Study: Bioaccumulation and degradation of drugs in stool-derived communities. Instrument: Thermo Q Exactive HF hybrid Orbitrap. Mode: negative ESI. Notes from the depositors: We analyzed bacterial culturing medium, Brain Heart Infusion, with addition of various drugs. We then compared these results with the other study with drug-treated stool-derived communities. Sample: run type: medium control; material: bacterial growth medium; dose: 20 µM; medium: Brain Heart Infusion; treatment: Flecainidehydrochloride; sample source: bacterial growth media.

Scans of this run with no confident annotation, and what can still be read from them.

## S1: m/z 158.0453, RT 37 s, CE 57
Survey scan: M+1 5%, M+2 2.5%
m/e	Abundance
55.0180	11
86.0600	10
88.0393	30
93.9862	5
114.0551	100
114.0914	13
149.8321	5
C6H8NO4-; most likely C6H9NO4 as [M-H]-. No structure assigned. (p = 0.83).
Peaks:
  m/z 114.0551 C5H8NO2-
  m/z 88.0393 C3H6NO2-
  m/z 86.0600 C4H8NO-
  m/z 55.0180 C3H3O-
Possible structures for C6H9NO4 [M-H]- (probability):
  0.30 2-(2-oxopropanoylamino)propanoic acid, CC(=O)C(=O)NC(C)C(=O)O
  0.70 something else

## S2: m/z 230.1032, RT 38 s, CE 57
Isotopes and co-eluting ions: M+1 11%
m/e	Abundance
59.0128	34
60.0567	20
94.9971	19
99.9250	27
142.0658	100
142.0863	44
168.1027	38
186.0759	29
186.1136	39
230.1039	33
C10H16NO5-; most likely C10H17NO5 as [M-H]-. No structure assigned. Class: Carboxylic acids and derivatives. (p = 0.73).
Peaks:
  m/z 230.1039 C10H16NO5- (precursor)
  m/z 186.1136 C9H16NO3-
  m/z 186.0759 C8H12NO4-
  m/z 168.1027 C9H14NO2-
  m/z 142.0863 C7H12NO2-
  m/z 94.9971 CH3O5-
  m/z 59.0128 C2H3O2-

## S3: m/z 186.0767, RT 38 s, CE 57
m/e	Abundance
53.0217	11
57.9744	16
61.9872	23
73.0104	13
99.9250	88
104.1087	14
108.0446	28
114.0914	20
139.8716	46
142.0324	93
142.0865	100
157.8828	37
Tentative composition C8H12NO4-. Some main peaks are unassigned, so the spectrum may be mixed. The spectrum may be mixed.

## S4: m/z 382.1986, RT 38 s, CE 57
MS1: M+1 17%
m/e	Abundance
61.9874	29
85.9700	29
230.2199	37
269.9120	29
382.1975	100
Ion formula C18H28N3O6-; adduct and structure open. This scan alone may not settle the call.

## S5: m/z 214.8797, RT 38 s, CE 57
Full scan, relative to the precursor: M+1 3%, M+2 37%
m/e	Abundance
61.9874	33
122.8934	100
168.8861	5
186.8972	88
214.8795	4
Likely inorganic or metal-containing ion. (p = 0.80)

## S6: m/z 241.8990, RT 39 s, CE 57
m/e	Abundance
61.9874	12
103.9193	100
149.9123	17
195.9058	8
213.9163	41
Likely inorganic or metal-containing ion. (p = 0.80)

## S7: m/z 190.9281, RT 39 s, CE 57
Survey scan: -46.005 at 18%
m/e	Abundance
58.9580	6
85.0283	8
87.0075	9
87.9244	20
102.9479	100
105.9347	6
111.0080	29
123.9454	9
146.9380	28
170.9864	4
Likely inorganic or metal-containing ion. (p = 0.80)

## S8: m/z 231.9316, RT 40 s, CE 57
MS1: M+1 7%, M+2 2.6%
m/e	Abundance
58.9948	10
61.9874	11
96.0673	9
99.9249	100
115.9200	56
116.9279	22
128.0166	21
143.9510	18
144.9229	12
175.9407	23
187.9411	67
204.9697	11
Likely inorganic or metal-containing ion. (p = 0.80)

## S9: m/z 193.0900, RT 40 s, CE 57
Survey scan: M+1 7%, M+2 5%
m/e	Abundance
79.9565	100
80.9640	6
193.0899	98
[M-H]- of C8H18O3S; best candidate, uncertain: octane-1-sulfonic acid, CCCCCCCCS(=O)(=O)O. Class: Organic sulfonic acids and derivatives. (p = 0.66).
Peaks:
  m/z 193.0899 C8H17O3S- (precursor)
  m/z 80.9640 HO3S-
Possible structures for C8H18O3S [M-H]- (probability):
  0.66 octane-1-sulfonic acid, CCCCCCCCS(=O)(=O)O
  0.34 something else

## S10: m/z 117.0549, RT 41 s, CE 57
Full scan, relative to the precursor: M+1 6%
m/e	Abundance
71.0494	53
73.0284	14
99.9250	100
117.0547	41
Ion formula C5H9O3-; adduct and structure open.

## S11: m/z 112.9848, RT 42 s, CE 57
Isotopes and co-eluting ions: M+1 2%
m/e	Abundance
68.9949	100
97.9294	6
[M-H]- of C2HF3O2, probably Trifluoroacetic acid, O=C(O)C(F)(F)F. Class: Carboxylic acids and derivatives. (p = 0.82).
Peaks:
  m/z 68.9949 CF3-
Possible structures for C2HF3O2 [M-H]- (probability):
  0.82 Trifluoroacetic acid, O=C(O)C(F)(F)F
  0.18 something else

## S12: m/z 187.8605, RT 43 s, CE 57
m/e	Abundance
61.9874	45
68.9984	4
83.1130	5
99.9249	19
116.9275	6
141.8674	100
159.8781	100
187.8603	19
Likely inorganic or metal-containing ion. (p = 0.80)

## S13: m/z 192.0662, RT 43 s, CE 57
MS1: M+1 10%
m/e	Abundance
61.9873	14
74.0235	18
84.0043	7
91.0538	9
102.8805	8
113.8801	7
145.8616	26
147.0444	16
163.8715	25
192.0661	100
Ion formula C10H10NO3-; adduct and structure open.

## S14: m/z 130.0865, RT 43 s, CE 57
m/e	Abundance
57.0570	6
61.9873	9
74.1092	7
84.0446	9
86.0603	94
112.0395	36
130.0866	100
C6H12NO2-; most likely C6H13NO2 as [M-H]-. No structure assigned. (p = 0.77) The spectrum may be mixed.
Peaks:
  m/z 130.0866 C6H12NO2- (precursor)
  m/z 86.0603 C4H8NO-
  m/z 84.0446 C4H6NO-

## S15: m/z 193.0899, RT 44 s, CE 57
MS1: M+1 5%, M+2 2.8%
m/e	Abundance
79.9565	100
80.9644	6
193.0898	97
Tentative composition C8H17O3S-. (p = 0.52).
Peaks:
  m/z 193.0898 C8H17O3S- (precursor)
  m/z 80.9644 HO3S-
Possible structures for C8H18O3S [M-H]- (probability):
  0.21 octane-1-sulfonic acid, CCCCCCCCS(=O)(=O)O
  0.03 2-methylheptane-1-sulfonic acid, CCCCCC(C)CS(=O)(=O)O
  0.76 something else
